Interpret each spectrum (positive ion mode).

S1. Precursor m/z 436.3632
(83.0856 m/z, 4);(85.1013 m/z, 24) <C6H13+>;(89.0597 m/z, 100);(97.1013 m/z, 3);(107.0702 m/z, 6) <C4H11O3+>;(111.1165 m/z, 3);(133.0859 m/z, 40);(151.0965 m/z, 7) <C6H15O4+>;(177.1115 m/z, 5);(195.1229 m/z, 32) <C8H19O5+>;(196.0800 m/z, 3);(391.3425 m/z, 33) <C22H47O5+>;(395.2203 m/z, 5)
Assignment: Ion C23H50NO6+, likely [M+NH4]+ of C23H46O6; structure open. Class: Carboxylic acids and derivatives. Confidence 0.80. It comes off at 469 s.
Candidates for C23H46O6 [M+NH4]+, with the chance of each: CCCCCCCCCCCCCCOCCOCCOCCOCCOC=O (in silico) (0.14); none of these (0.86)

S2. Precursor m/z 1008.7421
(83.0857 m/z, 6) <C6H11+>;(85.1013 m/z, 21) <C6H13+>;(87.0440 m/z, 22) <C4H7O2+>;(89.0598 m/z, 100) <C4H9O2+>;(97.1011 m/z, 9) <C7H13+>;(117.0905 m/z, 10) <C6H13O2+>;(131.0703 m/z, 7) <C6H11O3+>;(133.0859 m/z, 43) <C6H13O3+>;(177.1122 m/z, 15) <C8H17O4+>;(219.2719 m/z, 5);(275.1033 m/z, 4);(332.0202 m/z, 4);(346.9846 m/z, 4);(603.0967 m/z, 5);(631.9967 m/z, 4);(741.7787 m/z, 5);(743.4536 m/z, 4);(889.2176 m/z, 5);(1008.7464 m/z, 6) <precursor>
Assignment: [M+NH4]+ of C50H102O18; a weak lead is CCCCCCCCCCCCCCCCOCCOCCOCCOCCOCCOCCOCCOCCOCCOCCOCCOCCOCCOCCOCCOCCOCCO or something close to it. Confidence 0.52. It comes off at 458 s.
Candidates for C50H102O18 [M+NH4]+, with the chance of each: CCCCCCCCCCCCCCCCOCCOCCOCCOCCOCCOCCOCCOCCOCCOCCOCCOCCOCCOCCOCCOCCOCCO (0.33); none of these (0.67)

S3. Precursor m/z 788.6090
(83.0856 m/z, 4) <C6H11+>;(85.1012 m/z, 19) <C6H13+>;(87.0441 m/z, 11) <C4H7O2+>;(89.0597 m/z, 100) <C4H9O2+>;(97.1012 m/z, 7) <C7H13+>;(111.1168 m/z, 3);(117.0909 m/z, 8) <C6H13O2+>;(131.0702 m/z, 3);(133.0858 m/z, 45) <C6H13O3+>;(177.1120 m/z, 14) <C8H17O4+>;(221.1383 m/z, 2);(313.3099 m/z, 4) <C20H41O2+>;(357.3362 m/z, 2);(771.5834 m/z, 3);(788.6104 m/z, 5) <precursor>
Assignment: [M+NH4]+ of C40H82O13; a weak lead is CCCCCCCCCCCCCCCCOCCOCCOCCOCCOCCOCCOCCOCCOCCOCCOCCOCCO or something close to it. Class: Organooxygen compounds. Confidence 0.52. It comes off at 465 s.
Candidates for C40H82O13 [M+NH4]+, with the chance of each: CCCCCCCCCCCCCCCCOCCOCCOCCOCCOCCOCCOCCOCCOCCOCCOCCOCCO (0.38); CCCCCCCCC(CCCCCC)COCCOCCOCCOCCOCCOCCOCCOCCOCCOCCOCCOCCO (0.05); CCCCCCCCCCCCC(CC)COCCOCCOCCOCCOCCOCCOCCOCCOCCOCCOCCOCCO (0.04); none of these (0.53)

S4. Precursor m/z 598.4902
(83.0856 m/z, 4) <C6H11+>;(85.1013 m/z, 20) <C6H13+>;(87.0442 m/z, 7) <C4H7O2+>;(89.0598 m/z, 100);(97.1013 m/z, 5) <C7H13+>;(99.1166 m/z, 3);(111.1169 m/z, 2);(117.0910 m/z, 3);(133.0859 m/z, 44);(177.1121 m/z, 9);(299.2945 m/z, 3);(343.3213 m/z, 3);(371.2288 m/z, 4) <C16H35O9+>;(581.4611 m/z, 8) <C31H65O9+>
Assignment: [M+NH4]+ of C31H64O9; a weak lead is CCCCCCCCCCCCCCCOCCOCCOCCOCCOCCOCCOCCOCCO or something close to it. Class: Organooxygen compounds. Confidence 0.68. It comes off at 454 s.
Candidates for C31H64O9 [M+NH4]+, with the chance of each: CCCCCCCCCCCCCCCOCCOCCOCCOCCOCCOCCOCCOCCO (0.68); none of these (0.32)

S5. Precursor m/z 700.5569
(83.0857 m/z, 5) <C6H11+>;(85.1012 m/z, 18) <C6H13+>;(87.0441 m/z, 8) <C4H7O2+>;(89.0597 m/z, 100) <C4H9O2+>;(97.1012 m/z, 7) <C7H13+>;(99.1167 m/z, 2);(111.1168 m/z, 3);(117.0909 m/z, 7) <C6H13O2+>;(131.0702 m/z, 2);(133.0859 m/z, 46) <C6H13O3+>;(177.1121 m/z, 14) <C8H17O4+>;(221.1380 m/z, 3);(313.3097 m/z, 5) <C20H41O2+>;(357.3360 m/z, 3);(683.5305 m/z, 6) <C36H75O11+>;(700.5580 m/z, 5) <precursor>
Assignment: [M+NH4]+ of C36H74O11; a weak lead is CCCCCCCCCCCCCCCCOCCOCCOCCOCCOCCOCCOCCOCCOCCOCCO or something close to it. Class: Organooxygen compounds. Confidence 0.51. It comes off at 469 s.
Candidates for C36H74O11 [M+NH4]+, with the chance of each: CCCCCCCCCCCCCCCCOCCOCCOCCOCCOCCOCCOCCOCCOCCOCCO (0.51); none of these (0.49)

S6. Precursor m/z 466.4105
(83.0856 m/z, 4);(85.1013 m/z, 17) <C6H13+>;(89.0598 m/z, 100);(97.1012 m/z, 5) <C7H13+>;(107.0702 m/z, 3);(117.0910 m/z, 2);(133.0859 m/z, 46);(151.0968 m/z, 4);(177.1120 m/z, 6);(195.1222 m/z, 4);(239.1490 m/z, 16) <C10H23O6+>;(449.3844 m/z, 17) <C25H53O6+>
Assignment: [M+NH4]+ of C25H52O6; a weak lead is CCCCCCCCCCCCCCCOCCOCCOCCOCCOCCO or something close to it. Class: Organooxygen compounds. Confidence 0.54. It comes off at 459 s.
Candidates for C25H52O6 [M+NH4]+, with the chance of each: CCCCCCCCCCCCCCCOCCOCCOCCOCCOCCO (0.54); none of these (0.46)

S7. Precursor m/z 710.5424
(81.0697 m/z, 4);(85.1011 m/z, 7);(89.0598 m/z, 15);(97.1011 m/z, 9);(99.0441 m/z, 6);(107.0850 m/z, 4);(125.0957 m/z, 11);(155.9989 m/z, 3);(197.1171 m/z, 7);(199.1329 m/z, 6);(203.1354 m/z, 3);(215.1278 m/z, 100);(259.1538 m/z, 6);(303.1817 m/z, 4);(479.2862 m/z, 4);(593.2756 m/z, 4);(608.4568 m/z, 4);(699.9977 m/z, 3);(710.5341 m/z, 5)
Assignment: Fragments with one fitting formula: 125.0957 C8H13O+, 99.0441 C5H7O2+, 97.1011 C7H13+, 89.0598 C4H9O2+, 85.1011 C6H13+. No confident formula. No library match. It comes off at 470 s.

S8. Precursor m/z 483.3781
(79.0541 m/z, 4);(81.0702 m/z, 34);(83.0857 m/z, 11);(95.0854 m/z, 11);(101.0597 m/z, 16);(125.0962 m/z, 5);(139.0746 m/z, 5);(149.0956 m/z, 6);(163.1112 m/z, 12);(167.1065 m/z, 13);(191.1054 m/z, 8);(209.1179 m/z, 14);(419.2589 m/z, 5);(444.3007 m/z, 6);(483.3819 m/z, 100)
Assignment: Fragments with one fitting formula: 149.0956 C10H13O+, 125.0962 C8H13O+, 101.0597 C5H9O2+, 95.0854 C7H11+, 83.0857 C6H11+, 81.0702 C6H9+, 79.0541 C6H7+. Candidate ion formulas, none certain: C27H51N2O5+ (score 0.27, explains 78%). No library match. It comes off at 470 s.

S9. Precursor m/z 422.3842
(85.1014 m/z, 13) <C6H13+>;(89.0598 m/z, 100);(107.0701 m/z, 7) <C4H11O3+>;(133.0859 m/z, 41);(151.0962 m/z, 7) <C6H15O4+>;(151.9022 m/z, 2);(177.1124 m/z, 7);(195.1224 m/z, 33) <C8H19O5+>;(344.6682 m/z, 2);(405.3567 m/z, 19) <C23H49O5+>
Assignment: [M+NH4]+ of C23H48O5; a weak lead is 2-[2-[2-(2-pentadecoxyethoxy)ethoxy]ethoxy]ethanol, CCCCCCCCCCCCCCCOCCOCCOCCOCCO or something close to it. Class: Organooxygen compounds. Confidence 0.52. It comes off at 460 s.
Candidates for C23H48O5 [M+NH4]+, with the chance of each: 2-[2-[2-(2-pentadecoxyethoxy)ethoxy]ethoxy]ethanol, CCCCCCCCCCCCCCCOCCOCCOCCOCCO (0.52); none of these (0.48)

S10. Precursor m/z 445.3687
(81.0701 m/z, 15) <C6H9+>;(83.0857 m/z, 7) <C6H11+>;(85.1010 m/z, 6) <C6H13+>;(93.0698 m/z, 10) <C7H9+>;(95.0855 m/z, 23) <C7H11+>;(97.1013 m/z, 17) <C7H13+>;(107.0854 m/z, 21) <C8H11+>;(109.1011 m/z, 17) <C8H13+>;(121.1014 m/z, 12) <C9H13+>;(123.1168 m/z, 6) <C9H15+>;(125.0962 m/z, 13) <C8H13O+>;(131.0856 m/z, 6) <C10H11+>;(133.1009 m/z, 11) <C10H13+>;(135.0805 m/z, 6) <C9H11O+>;(135.1168 m/z, 10) <C10H15+>;(145.1016 m/z, 6) <C11H13+>;(157.1015 m/z, 8) <C12H13+>;(173.0959 m/z, 7) <C12H13O+>;(175.1124 m/z, 12) <C12H15O+>;(190.0133 m/z, 5);(191.1068 m/z, 28) <C12H15O2+>;(199.1332 m/z, 10) <C11H19O3+>;(215.1276 m/z, 100);(225.1644 m/z, 6) <C17H21+>;(259.1537 m/z, 36);(287.2015 m/z, 18);(409.3460 m/z, 29) <C29H45O+>;(427.3579 m/z, 92) <C29H47O2+>
Assignment: Ion formula probably C29H49O3+. A better scan would help confirm this. Confidence 0.66. It comes off at 452 s.

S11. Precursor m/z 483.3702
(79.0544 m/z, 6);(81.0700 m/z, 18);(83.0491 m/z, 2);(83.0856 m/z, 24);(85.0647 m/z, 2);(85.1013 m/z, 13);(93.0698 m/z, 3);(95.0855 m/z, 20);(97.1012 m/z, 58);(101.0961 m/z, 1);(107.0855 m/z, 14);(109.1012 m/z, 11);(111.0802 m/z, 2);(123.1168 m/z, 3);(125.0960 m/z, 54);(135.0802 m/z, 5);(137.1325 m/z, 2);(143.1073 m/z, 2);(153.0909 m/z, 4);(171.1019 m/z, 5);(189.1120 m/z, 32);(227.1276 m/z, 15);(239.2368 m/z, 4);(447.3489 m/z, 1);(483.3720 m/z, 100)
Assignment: Fragments with one fitting formula: 171.1019 C9H15O3+, 135.0802 C9H11O+, 125.0960 C8H13O+, 123.1168 C9H15+, 109.1012 C8H13+, 107.0855 C8H11+, 97.1012 C7H13+, 95.0855 C7H11+, 93.0698 C7H9+, 85.1013 C6H13+, 83.0856 C6H11+, 81.0700 C6H9+, 79.0544 C6H7+. No confident formula. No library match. It comes off at 464 s.

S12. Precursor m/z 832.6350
(83.0857 m/z, 4) <C6H11+>;(85.1013 m/z, 17) <C6H13+>;(87.0441 m/z, 13) <C4H7O2+>;(89.0597 m/z, 100) <C4H9O2+>;(97.1012 m/z, 6) <C7H13+>;(107.0701 m/z, 2);(111.1169 m/z, 3);(117.0909 m/z, 8) <C6H13O2+>;(131.0701 m/z, 3);(133.0858 m/z, 45) <C6H13O3+>;(177.1120 m/z, 12) <C8H17O4+>;(221.1384 m/z, 3);(313.3096 m/z, 3);(357.3367 m/z, 2);(815.6069 m/z, 3);(832.6360 m/z, 5) <precursor>
Assignment: [M+NH4]+ of C42H86O14; a weak lead is CCCCCCCCCCCCCCCCOCCOCCOCCOCCOCCOCCOCCOCCOCCOCCOCCOCCOCCO or something close to it. Class: Organooxygen compounds. Confidence 0.52. It comes off at 464 s.

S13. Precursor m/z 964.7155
(85.1012 m/z, 16) <C6H13+>;(87.0440 m/z, 14) <C4H7O2+>;(89.0598 m/z, 100) <C4H9O2+>;(97.1012 m/z, 7) <C7H13+>;(107.9386 m/z, 4);(117.0908 m/z, 7) <C6H13O2+>;(133.0860 m/z, 41) <C6H13O3+>;(155.1555 m/z, 4);(161.9091 m/z, 5);(164.9527 m/z, 4);(177.1122 m/z, 13) <C8H17O4+>;(208.0493 m/z, 5);(221.9585 m/z, 4);(379.7979 m/z, 5);(456.8996 m/z, 5);(528.6635 m/z, 5);(632.6473 m/z, 4);(719.1232 m/z, 5);(736.4896 m/z, 5);(759.1989 m/z, 5)
Assignment: [M+NH4]+ of C48H98O17; a weak lead is CCCCCCCCCCCCCCCCOCCOCCOCCOCCOCCOCCOCCOCCOCCOCCOCCOCCOCCOCCOCCOCCO or something close to it. Class: Organooxygen compounds. Confidence 0.60. It comes off at 460 s.
Candidates for C48H98O17 [M+NH4]+, with the chance of each: CCCCCCCCCCCCCCCCOCCOCCOCCOCCOCCOCCOCCOCCOCCOCCOCCOCCOCCOCCOCCOCCO (0.60); none of these (0.40)

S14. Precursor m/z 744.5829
(83.0857 m/z, 5) <C6H11+>;(85.1013 m/z, 17) <C6H13+>;(87.0441 m/z, 9) <C4H7O2+>;(89.0597 m/z, 100) <C4H9O2+>;(97.1011 m/z, 8) <C7H13+>;(111.1170 m/z, 4);(117.0910 m/z, 7) <C6H13O2+>;(131.0702 m/z, 2);(133.0858 m/z, 46) <C6H13O3+>;(177.1121 m/z, 12) <C8H17O4+>;(221.1381 m/z, 3);(313.3099 m/z, 5) <C20H41O2+>;(357.3372 m/z, 2);(727.5544 m/z, 6) <C38H79O12+>;(744.5840 m/z, 4) <precursor>
Assignment: [M+NH4]+ of C38H78O12; a weak lead is CCCCCCCCCCCCCCCCOCCOCCOCCOCCOCCOCCOCCOCCOCCOCCOCCO or something close to it. Class: Organooxygen compounds. Confidence 0.63. It comes off at 468 s.
Candidates for C38H78O12 [M+NH4]+, with the chance of each: CCCCCCCCCCCCCCCCOCCOCCOCCOCCOCCOCCOCCOCCOCCOCCOCCO (0.63); none of these (0.37)

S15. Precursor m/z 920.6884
(83.0857 m/z, 4);(85.1013 m/z, 17) <C6H13+>;(87.0441 m/z, 16) <C4H7O2+>;(89.0597 m/z, 100) <C4H9O2+>;(97.1011 m/z, 5) <C7H13+>;(107.0703 m/z, 3);(111.1168 m/z, 2);(117.0910 m/z, 8) <C6H13O2+>;(131.0701 m/z, 2);(133.0859 m/z, 35) <C6H13O3+>;(177.1121 m/z, 9) <C8H17O4+>;(313.3109 m/z, 2);(920.6983 m/z, 4) <precursor>
Assignment: [M+NH4]+ of C46H94O16; a weak lead is CCCCCCCCCCCCCCCCOCCOCCOCCOCCOCCOCCOCCOCCOCCOCCOCCOCCOCCOCCOCCO or something close to it. Class: Organooxygen compounds. Confidence 0.51. It comes off at 461 s.
Candidates for C46H94O16 [M+NH4]+, with the chance of each: CCCCCCCCCCCCCCCCOCCOCCOCCOCCOCCOCCOCCOCCOCCOCCOCCOCCOCCOCCOCCO (0.37); none of these (0.63)

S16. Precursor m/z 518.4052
(79.0544 m/z, 5) <C6H7+>;(81.0701 m/z, 12) <C6H9+>;(83.0856 m/z, 17) <C6H11+>;(85.1013 m/z, 11) <C6H13+>;(93.0700 m/z, 5) <C7H9+>;(95.0855 m/z, 14) <C7H11+>;(97.1012 m/z, 45) <C7H13+>;(103.0754 m/z, 2);(107.0855 m/z, 13) <C8H11+>;(109.1012 m/z, 10) <C8H13+>;(111.0803 m/z, 3);(123.1169 m/z, 4) <C9H15+>;(125.0961 m/z, 64) <C8H13O+>;(135.0807 m/z, 7) <C9H11O+>;(143.1065 m/z, 5) <C8H15O2+>;(149.0597 m/z, 4) <C9H9O2+>;(153.0911 m/z, 4) <C9H13O2+>;(171.1014 m/z, 12) <C9H15O3+>;(189.1121 m/z, 63) <C9H17O4+>;(227.1278 m/z, 100) <C12H19O4+>;(239.2364 m/z, 4);(245.1384 m/z, 72) <C12H21O5+>;(257.2479 m/z, 4) <C16H33O2+>;(313.2738 m/z, 96) <C19H37O3+>;(483.3676 m/z, 44) <C28H51O6+>
Assignment: Ion formula probably C28H56NO7+. It comes off at 462 s.

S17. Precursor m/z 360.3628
(76.8928 m/z, 2);(91.0542 m/z, 49) <C7H7+>;(119.0857 m/z, 27) <C9H11+>;(163.1210 m/z, 2);(202.1597 m/z, 3);(240.2695 m/z, 4) <C16H34N+>;(249.9186 m/z, 2);(268.3000 m/z, 32) <C18H38N+>;(307.8548 m/z, 2);(345.7074 m/z, 2);(360.3624 m/z, 100) <precursor>
Assignment: [M]+ of C25H46N; a weak lead is (4-ethylphenyl)methyl-dimethyl-tetradecylazanium, CCCCCCCCCCCCCC[N+](C)(C)Cc1ccc(CC)cc1 or something close to it. Confidence 0.51. It comes off at 452 s.
Candidates for C25H46N [M]+, with the chance of each: (4-ethylphenyl)methyl-dimethyl-tetradecylazanium, CCCCCCCCCCCCCC[N+](C)(C)Cc1ccc(CC)cc1 (0.48); Cetalkonium, CCCCCCCCCCCCCCCC[N+](C)(C)Cc1ccccc1 (0.13); none of these (0.39)

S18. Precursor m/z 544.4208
(78.9271 m/z, 4);(79.0546 m/z, 5) <C6H7+>;(81.0701 m/z, 17) <C6H9+>;(83.0856 m/z, 22) <C6H11+>;(85.0649 m/z, 4) <C5H9O+>;(93.0698 m/z, 9) <C7H9+>;(95.0487 m/z, 5) <C6H7O+>;(95.0855 m/z, 15) <C7H11+>;(97.1012 m/z, 38) <C7H13+>;(107.0855 m/z, 15) <C8H11+>;(109.1013 m/z, 7) <C8H13+>;(121.1011 m/z, 12) <C9H13+>;(125.0962 m/z, 51) <C8H13O+>;(135.0798 m/z, 5) <C9H11O+>;(135.1169 m/z, 8) <C10H15+>;(148.0423 m/z, 5);(149.1324 m/z, 8) <C11H17+>;(171.1021 m/z, 8) <C9H15O3+>;(189.1122 m/z, 56) <C9H17O4+>;(200.7665 m/z, 4);(209.1161 m/z, 4);(227.1281 m/z, 79) <C12H19O4+>;(245.1384 m/z, 71) <C12H21O5+>;(245.9671 m/z, 5);(265.2539 m/z, 5);(339.2894 m/z, 100) <C21H39O3+>;(339.3277 m/z, 9);(509.3844 m/z, 49) <C30H53O6+>
Assignment: Ion formula probably C30H58NO7+. It comes off at 466 s.

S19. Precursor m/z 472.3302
(84.0152 m/z, 6);(84.9036 m/z, 5);(85.1013 m/z, 12) <C6H13+>;(89.0597 m/z, 100) <C4H9O2+>;(107.0696 m/z, 7) <C4H11O3+>;(133.0857 m/z, 21) <C6H13O3+>;(151.0965 m/z, 55) <C6H15O4+>;(164.9505 m/z, 5);(213.0304 m/z, 6);(375.3458 m/z, 33) <C22H47O4+>
Assignment: [M+NH4]+ of C22H46O7S; a weak lead is 2-[2-(2-hexadecoxyethoxy)ethoxy]ethyl hydrogen sulfate, CCCCCCCCCCCCCCCCOCCOCCOCCOS(=O)(=O)O or something close to it. Confidence 0.64. It comes off at 469 s.
Candidates for C22H46O7S [M+NH4]+, with the chance of each: 2-[2-(2-hexadecoxyethoxy)ethoxy]ethyl hydrogen sulfate, CCCCCCCCCCCCCCCCOCCOCCOCCOS(=O)(=O)O (0.64); none of these (0.36)

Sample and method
Organism listed for the study: Homo sapiens
MS platform: Q Exactive
Study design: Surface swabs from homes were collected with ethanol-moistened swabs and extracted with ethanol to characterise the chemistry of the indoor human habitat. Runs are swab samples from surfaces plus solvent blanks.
Setting: house
Extract: ethanol
Material: surface swab
Project: Homechem LCMS data
Accession: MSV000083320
